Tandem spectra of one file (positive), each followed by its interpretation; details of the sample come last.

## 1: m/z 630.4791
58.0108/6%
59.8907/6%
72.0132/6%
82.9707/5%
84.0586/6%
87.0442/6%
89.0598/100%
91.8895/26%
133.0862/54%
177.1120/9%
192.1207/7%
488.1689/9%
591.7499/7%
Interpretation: Tentative composition C31H68NO11+. This spectrum alone may not be enough to confirm it. Eluted at 5.5 min.
Annotated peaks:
  177.1120 = C8H17O4+
  133.0862 = C6H13O3+
  89.0598 = C4H9O2+
  87.0442 = C4H7O2+
Chance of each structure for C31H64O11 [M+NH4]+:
  0.32 CCCCCCCCCCCOCCOCCOCCOCCOCCOCCOCCOCCOCCOCCO
  0.68 something else

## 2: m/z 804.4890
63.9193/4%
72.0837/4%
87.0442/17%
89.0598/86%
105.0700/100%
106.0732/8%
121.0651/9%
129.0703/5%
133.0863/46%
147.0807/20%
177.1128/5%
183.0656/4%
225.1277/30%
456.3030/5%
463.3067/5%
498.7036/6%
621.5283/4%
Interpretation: Ion C44H70NO12+, likely [M+NH4]+ of C44H66O12; structure open. Eluted at 5.5 min.
Annotated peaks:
  463.3067 = C27H43O6+
  225.1277 = C16H17O+
  183.0656 = C9H11O4+
  147.0807 = C10H11O+
  129.0703 = C10H9+
  121.0651 = C8H9O+
  105.0700 = C8H9+
  87.0442 = C4H7O2+

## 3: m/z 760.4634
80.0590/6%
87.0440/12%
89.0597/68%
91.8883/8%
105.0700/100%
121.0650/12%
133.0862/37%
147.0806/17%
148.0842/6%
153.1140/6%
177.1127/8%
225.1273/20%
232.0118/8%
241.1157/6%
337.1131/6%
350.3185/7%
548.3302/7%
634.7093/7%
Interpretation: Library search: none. No confident formula. Low-mass fragments fit 153.1140 C7H13N4+, 133.0862 C6H13O3+, 121.0650 C8H9O+, 105.0700 C8H9+, 89.0597 C4H9O2+, 87.0440 C4H7O2+. Often a marker: 133.0862 (polyethylene glycol unit), 89.0597 (polyethylene glycol unit); isomers are possible. Eluted at 5.6 min.

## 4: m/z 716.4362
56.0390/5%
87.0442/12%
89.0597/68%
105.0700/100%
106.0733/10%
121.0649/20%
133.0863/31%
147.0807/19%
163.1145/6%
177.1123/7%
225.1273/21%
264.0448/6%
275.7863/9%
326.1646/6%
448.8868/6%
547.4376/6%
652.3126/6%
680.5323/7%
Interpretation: Tentative composition C40H62NO10+. Eluted at 5.6 min.
Annotated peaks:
  547.4376 = C34H59O5+
  225.1273 = C16H17O+
  147.0807 = C10H11O+
  121.0649 = C8H9O+
  105.0700 = C8H9+
  87.0442 = C4H7O2+

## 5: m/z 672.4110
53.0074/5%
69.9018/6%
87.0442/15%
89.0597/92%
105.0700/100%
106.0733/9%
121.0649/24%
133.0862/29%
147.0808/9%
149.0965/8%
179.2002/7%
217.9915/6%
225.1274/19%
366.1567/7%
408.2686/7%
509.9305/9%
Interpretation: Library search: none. No confident formula. Low-mass fragments fit 149.0965 C10H13O+, 133.0862 C6H13O3+, 121.0649 C8H9O+, 105.0700 C8H9+, 89.0597 C4H9O2+, 87.0442 C4H7O2+. Often a marker: 133.0862 (polyethylene glycol unit), 89.0597 (polyethylene glycol unit); isomers are possible. Eluted at 5.6 min.

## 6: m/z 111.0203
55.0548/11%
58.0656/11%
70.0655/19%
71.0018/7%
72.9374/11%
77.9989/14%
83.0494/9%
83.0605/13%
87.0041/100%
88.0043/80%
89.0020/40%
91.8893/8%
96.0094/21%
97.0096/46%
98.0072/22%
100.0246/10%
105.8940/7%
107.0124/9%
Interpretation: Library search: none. No confident formula. Eluted at 5.6 min.

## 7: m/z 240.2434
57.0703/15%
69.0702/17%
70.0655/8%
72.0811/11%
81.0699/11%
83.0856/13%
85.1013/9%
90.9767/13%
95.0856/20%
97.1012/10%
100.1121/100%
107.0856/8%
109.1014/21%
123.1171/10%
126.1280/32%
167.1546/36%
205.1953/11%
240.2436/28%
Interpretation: Ion C14H30N3+, likely [M+H]+ of C14H29N3; structure open. Eluted at 5.7 min.
Annotated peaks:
  240.2436 = C14H30N3+ precursor
  167.1546 = C10H19N2+
  126.1280 = C8H16N+
  123.1171 = C9H15+
  109.1014 = C8H13+
  107.0856 = C8H11+
  100.1121 = C6H14N+
  97.1012 = C7H13+
  95.0856 = C7H11+
  85.1013 = C6H13+
  83.0856 = C6H11+
  81.0699 = C6H9+
  72.0811 = C4H10N+
  70.0655 = C4H8N+
  69.0702 = C5H9+
  57.0703 = C4H9+

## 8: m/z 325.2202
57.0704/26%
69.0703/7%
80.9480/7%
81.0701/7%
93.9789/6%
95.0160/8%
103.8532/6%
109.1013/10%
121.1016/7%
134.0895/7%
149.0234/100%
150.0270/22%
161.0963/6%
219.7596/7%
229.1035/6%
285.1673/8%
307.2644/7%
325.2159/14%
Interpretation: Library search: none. No confident formula. Low-mass fragments fit 121.1016 C9H13+, 109.1013 C8H13+, 81.0701 C6H9+, 69.0703 C5H9+, 57.0704 C4H9+. Eluted at 5.8 min.

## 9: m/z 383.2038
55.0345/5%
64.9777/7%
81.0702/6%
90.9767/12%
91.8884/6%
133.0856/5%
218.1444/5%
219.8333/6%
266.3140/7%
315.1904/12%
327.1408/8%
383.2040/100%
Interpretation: Tentative composition C18H32NaO7+. Eluted at 5.8 min.

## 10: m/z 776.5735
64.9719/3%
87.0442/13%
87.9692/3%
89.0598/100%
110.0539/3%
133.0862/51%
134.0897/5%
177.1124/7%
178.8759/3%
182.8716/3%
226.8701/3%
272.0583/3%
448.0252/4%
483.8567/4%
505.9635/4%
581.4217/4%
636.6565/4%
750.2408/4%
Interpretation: Tentative composition C38H82NO14+. This spectrum alone may not be enough to confirm it. Eluted at 5.8 min.
Annotated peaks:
  177.1124 = C8H17O4+
  133.0862 = C6H13O3+
  89.0598 = C4H9O2+
  87.0442 = C4H7O2+
Chance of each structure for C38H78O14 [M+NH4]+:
  0.23 CCCCCCCCCCCCOCCOCCOCCOCCOCCOCCOCCOCCOCCOCCOCCOCCOCCO
  0.77 something else

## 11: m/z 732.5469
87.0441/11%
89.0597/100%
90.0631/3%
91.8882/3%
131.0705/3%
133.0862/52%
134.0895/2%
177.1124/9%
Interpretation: Tentatively CCCCCCCCCCCCOCCOCCOCCOCCOCCOCCOCCOCCOCCOCCOCCOCCO or a related isomer (C36H74O13, [M+NH4]+). Eluted at 5.8 min.
Annotated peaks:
  177.1124 = C8H17O4+
  133.0862 = C6H13O3+
  89.0597 = C4H9O2+
  87.0441 = C4H7O2+
Chance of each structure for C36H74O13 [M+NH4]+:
  0.58 CCCCCCCCCCCCOCCOCCOCCOCCOCCOCCOCCOCCOCCOCCOCCOCCO
  0.03 CCCCCCCCCCCCC(O)COCCOCCOCCOCCOCCOCCOCCOCCOCCOCCOCCO
  0.39 something else

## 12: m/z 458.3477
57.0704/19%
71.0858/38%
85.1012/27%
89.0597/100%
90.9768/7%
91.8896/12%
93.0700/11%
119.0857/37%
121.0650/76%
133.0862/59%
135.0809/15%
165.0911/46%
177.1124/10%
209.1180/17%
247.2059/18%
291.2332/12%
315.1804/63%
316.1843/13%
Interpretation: Tentatively CCCCCCCCCc1ccc(OCCOCCOCCOCCOCCO)cc1 or a related isomer (C25H44O6, [M+NH4]+). Likely class: Benzene and substituted derivatives. Eluted at 5.8 min.
Annotated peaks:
  315.1804 = C16H27O6+
  247.2059 = C17H27O+
  209.1180 = C12H17O3+
  165.0911 = C10H13O2+
  135.0809 = C9H11O+
  121.0650 = C8H9O+
  119.0857 = C9H11+
  93.0700 = C7H9+
  85.1012 = C6H13+
  71.0858 = C5H11+
  57.0704 = C4H9+
Chance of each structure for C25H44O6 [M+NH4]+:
  0.17 CCCCCCCCCc1ccc(OCCOCCOCCOCCOCCO)cc1
  0.13 CCCCCCC(C)(C)c1ccc(OCCOCCOCCOCCOCCO)cc1
  0.70 something else

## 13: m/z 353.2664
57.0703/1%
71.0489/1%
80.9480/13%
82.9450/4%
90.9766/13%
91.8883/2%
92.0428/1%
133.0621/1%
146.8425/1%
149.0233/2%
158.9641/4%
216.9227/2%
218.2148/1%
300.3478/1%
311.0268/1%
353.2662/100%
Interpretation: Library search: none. No confident formula. Low-mass fragments fit 71.0489 C4H7O+, 57.0703 C4H9+. Eluted at 5.9 min.

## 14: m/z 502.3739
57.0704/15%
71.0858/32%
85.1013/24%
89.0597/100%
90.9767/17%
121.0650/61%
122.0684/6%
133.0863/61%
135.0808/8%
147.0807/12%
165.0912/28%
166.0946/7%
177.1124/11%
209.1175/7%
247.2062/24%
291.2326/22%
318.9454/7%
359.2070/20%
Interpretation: Tentatively CCCCCCCCCc1ccc(OCCOCCOCCOCCOCCOCCO)cc1 or a related isomer (C27H48O7, [M+NH4]+). Eluted at 5.9 min.
Annotated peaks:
  359.2070 = C18H31O7+
  247.2062 = C17H27O+
  209.1175 = C12H17O3+
  165.0912 = C10H13O2+
  147.0807 = C10H11O+
  135.0808 = C9H11O+
  121.0650 = C8H9O+
  85.1013 = C6H13+
  71.0858 = C5H11+
  57.0704 = C4H9+
Chance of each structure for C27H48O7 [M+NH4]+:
  0.21 CCCCCCC(C)(C)c1ccc(OCCOCCOCCOCCOCCOCCO)cc1
  0.14 CCCCCCCCCc1ccc(OCCOCCOCCOCCOCCOCCO)cc1
  0.65 something else

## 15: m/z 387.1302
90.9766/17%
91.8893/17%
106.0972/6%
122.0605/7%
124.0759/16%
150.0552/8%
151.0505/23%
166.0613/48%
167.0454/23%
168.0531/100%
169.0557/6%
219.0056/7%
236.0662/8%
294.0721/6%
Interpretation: Tentatively COc1ccc(N=NC(C(C)=O)C(=O)Nc2ccccc2OC)c([N+](=O)[O-])c1 or a related isomer (C18H18N4O6, [M+H]+). Eluted at 5.9 min.
Annotated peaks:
  294.0721 = C12H12N3O6+
  236.0662 = C10H10N3O4+
  168.0531 = C7H8N2O3+•
  167.0454 = C7H7N2O3+
  166.0613 = C7H8N3O2+
  151.0505 = C7H7N2O2+
  150.0552 = C8H8NO2+
  124.0759 = C7H10NO+
  122.0605 = C7H8NO+
Chance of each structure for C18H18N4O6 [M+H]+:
  0.33 COc1ccc(N=NC(C(C)=O)C(=O)Nc2ccccc2OC)c([N+](=O)[O-])c1
  0.23 COc1cc([N+](=O)[O-])ccc1N=NC(C(C)=O)C(=O)Nc1ccccc1OC
  0.44 something else

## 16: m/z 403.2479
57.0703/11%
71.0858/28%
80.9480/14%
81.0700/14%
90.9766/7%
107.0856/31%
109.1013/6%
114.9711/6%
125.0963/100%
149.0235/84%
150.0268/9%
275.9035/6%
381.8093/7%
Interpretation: Ion C24H35O5+, likely [M+H]+ of C24H34O5; structure open. Eluted at 5.9 min.
Annotated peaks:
  149.0235 = C8H5O3+
  125.0963 = C8H13O+
  109.1013 = C8H13+
  107.0856 = C8H11+
  81.0700 = C6H9+
  71.0858 = C5H11+
  57.0703 = C4H9+

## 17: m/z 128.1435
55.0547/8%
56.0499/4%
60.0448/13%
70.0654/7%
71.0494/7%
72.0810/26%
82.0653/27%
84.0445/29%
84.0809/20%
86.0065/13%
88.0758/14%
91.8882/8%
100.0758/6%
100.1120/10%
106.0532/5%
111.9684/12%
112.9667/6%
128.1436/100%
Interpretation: Tentative composition C8H18N+. Eluted at 5.9 min.

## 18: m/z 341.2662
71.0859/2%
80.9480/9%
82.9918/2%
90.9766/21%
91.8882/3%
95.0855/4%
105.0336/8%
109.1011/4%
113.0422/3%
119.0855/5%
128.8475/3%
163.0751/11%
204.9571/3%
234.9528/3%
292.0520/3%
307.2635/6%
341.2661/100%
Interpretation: Ion formula C18H38NaO4+; adduct and structure open. Another ion of the same compound would help confirm this. Eluted at 6.0 min.

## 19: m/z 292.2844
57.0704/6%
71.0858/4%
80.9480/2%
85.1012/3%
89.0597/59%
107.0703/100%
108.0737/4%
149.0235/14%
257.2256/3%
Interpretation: Tentatively 2-(2-dodecoxyethoxy)ethanol, CCCCCCCCCCCCOCCOCCO or a related isomer (C16H34O3, [M+NH4]+). Likely class: Organooxygen compounds. Eluted at 6.0 min.
Annotated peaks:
  107.0703 = C4H11O3+
  57.0704 = C4H9+
Chance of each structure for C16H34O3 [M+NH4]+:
  0.60 2-(2-dodecoxyethoxy)ethanol, CCCCCCCCCCCCOCCOCCO
  0.40 something else

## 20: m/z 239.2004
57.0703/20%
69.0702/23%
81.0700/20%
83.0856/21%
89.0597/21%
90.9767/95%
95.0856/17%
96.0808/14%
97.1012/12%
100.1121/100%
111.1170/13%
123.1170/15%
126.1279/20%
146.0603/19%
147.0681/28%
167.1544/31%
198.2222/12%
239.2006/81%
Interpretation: Tentative composition C15H27O2+. This spectrum alone may not be enough to confirm it. Some main peaks are unassigned, so the spectrum may be mixed. Eluted at 6.0 min.

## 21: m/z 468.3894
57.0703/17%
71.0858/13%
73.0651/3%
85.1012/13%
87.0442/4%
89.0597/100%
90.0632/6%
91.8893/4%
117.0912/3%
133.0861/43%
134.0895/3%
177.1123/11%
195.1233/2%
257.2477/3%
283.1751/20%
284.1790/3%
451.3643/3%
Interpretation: Tentatively Hexaethylene glycol monododecyl ether, CCCCCCCCCCCCOCCOCCOCCOCCOCCOCCO or a related isomer (C24H50O7, [M+NH4]+). Eluted at 6.1 min.
Annotated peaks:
  283.1751 = C12H27O7+
  85.1012 = C6H13+
  71.0858 = C5H11+
  57.0703 = C4H9+
Chance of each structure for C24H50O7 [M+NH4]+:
  0.56 Hexaethylene glycol monododecyl ether, CCCCCCCCCCCCOCCOCCOCCOCCOCCOCCO
  0.44 something else

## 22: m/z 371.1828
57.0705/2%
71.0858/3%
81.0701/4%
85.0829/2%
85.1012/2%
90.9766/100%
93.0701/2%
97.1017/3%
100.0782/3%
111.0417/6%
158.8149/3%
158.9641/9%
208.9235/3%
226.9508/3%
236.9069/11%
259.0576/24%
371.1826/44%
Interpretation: Ion formula C20H28NaO5+; adduct and structure open. Another ion of the same compound would help confirm this. Some main peaks are unassigned, so the spectrum may be mixed. Eluted at 6.1 min.

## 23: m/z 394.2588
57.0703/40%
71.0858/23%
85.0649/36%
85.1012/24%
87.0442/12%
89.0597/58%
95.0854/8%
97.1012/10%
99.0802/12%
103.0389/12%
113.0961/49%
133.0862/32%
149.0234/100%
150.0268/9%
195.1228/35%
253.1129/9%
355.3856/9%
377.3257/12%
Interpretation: Ion C22H36NO5+, likely [M+NH4]+ of C22H32O5; structure open. Eluted at 6.1 min.
Annotated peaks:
  195.1228 = C8H19O5+
  149.0234 = C8H5O3+
  113.0961 = C7H13O+
  103.0389 = C4H7O3+
  99.0802 = C6H11O+
  97.1012 = C7H13+
  95.0854 = C7H11+
  87.0442 = C4H7O2+
  85.1012 = C6H13+
  85.0649 = C5H9O+
  71.0858 = C5H11+
  57.0703 = C4H9+

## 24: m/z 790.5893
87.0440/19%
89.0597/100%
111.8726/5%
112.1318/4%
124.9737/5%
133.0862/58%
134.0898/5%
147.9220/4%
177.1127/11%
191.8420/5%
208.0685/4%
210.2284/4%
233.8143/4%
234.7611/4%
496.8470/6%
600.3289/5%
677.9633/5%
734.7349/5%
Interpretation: Tentative composition C39H84NO14+. This spectrum alone may not be enough to confirm it. Eluted at 6.1 min.
Annotated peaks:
  177.1127 = C8H17O4+
  133.0862 = C6H13O3+
  89.0597 = C4H9O2+
  87.0440 = C4H7O2+
Chance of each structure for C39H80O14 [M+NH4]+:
  0.17 CCCCCCCCCCCCCOCCOCCOCCOCCOCCOCCOCCOCCOCCOCCOCCOCCOCCO
  0.03 CC(C)CCCCCCCCCCOCCOCCOCCOCCOCCOCCOCCOCCOCCOCCOCCOCCOCCO
  0.80 something else

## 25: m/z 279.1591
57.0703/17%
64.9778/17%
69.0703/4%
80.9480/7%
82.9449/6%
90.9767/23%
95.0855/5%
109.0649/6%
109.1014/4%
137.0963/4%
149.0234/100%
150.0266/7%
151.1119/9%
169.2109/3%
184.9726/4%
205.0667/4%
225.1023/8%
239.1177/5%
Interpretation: Ion C16H23O4+, likely [M+H]+ of C16H22O4; structure open. Eluted at 6.1 min.
Annotated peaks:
  151.1119 = C10H15O+
  149.0234 = C8H5O3+
  109.0649 = C7H9O+
  95.0855 = C7H11+
  69.0703 = C5H9+
  57.0703 = C4H9+
Chance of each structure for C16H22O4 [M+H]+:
  0.16 Diisobutyl phthalate, CC(C)COC(=O)c1ccccc1C(=O)OCC(C)C
  0.06 Dibutyl phthalate, CCCCOC(=O)c1ccccc1C(=O)OCCCC
  0.05 O=C1CCC2(CC1)OOC1(O2)C2CC3CC(C2)CC1C3
  0.73 something else

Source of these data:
Instrument: Q Exactive
Run type: blank
Study: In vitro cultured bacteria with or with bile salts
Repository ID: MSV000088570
